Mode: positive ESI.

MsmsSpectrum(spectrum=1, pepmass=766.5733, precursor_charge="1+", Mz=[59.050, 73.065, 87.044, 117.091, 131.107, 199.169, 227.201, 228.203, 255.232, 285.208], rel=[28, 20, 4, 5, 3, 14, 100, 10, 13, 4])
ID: Low-mass fragments fit 73.065 C4H9O+, 59.050 C3H7O+. No confident formula. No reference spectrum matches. RT 9.3 min.

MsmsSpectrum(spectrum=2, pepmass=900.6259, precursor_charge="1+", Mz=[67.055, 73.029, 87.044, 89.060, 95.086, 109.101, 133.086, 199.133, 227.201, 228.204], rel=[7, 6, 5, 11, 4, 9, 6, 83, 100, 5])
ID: Tentative composition C45H90NO16+. This scan alone may not settle the call. RT 7.7 min.
Chance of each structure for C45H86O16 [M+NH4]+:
0.11 CCCCCCCCCCCCCC(=O)OCCOCCOCCOCCOCCOCCOCCOCCOCCOCCOCCOC(=O)CCCCCCCC(=O)O (in silico)
0.89 something else
Peak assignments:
67.055 C5H7+
73.029 C3H5O2+
87.044 C4H7O2+
89.060 C4H9O2+
109.101 C8H13+
199.133 C11H19O3+
227.201 C14H27O2+

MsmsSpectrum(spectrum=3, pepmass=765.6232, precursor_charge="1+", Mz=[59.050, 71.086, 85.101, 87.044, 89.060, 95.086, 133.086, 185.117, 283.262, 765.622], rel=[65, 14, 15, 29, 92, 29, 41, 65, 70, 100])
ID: Low-mass fragments fit 95.086 C7H11+, 89.060 C4H9O2+, 87.044 C4H7O2+, 85.101 C6H13+, 71.086 C5H11+, 59.050 C3H7O+. Commonly read as 89.060 (polyethylene glycol unit), though other structures fit. No confident formula. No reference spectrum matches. RT 8.7 min.

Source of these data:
Organism: Homo sapiens
Acquired on: Q Exactive
Study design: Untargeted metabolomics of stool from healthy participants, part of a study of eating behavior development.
Clinical group: healthy
Material: stool
Extract: ethanol-water (9:1)
Method: C18 RP-UHPLC, Q Exactive, positive mode
Data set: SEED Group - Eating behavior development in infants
Tags: Metabolomics
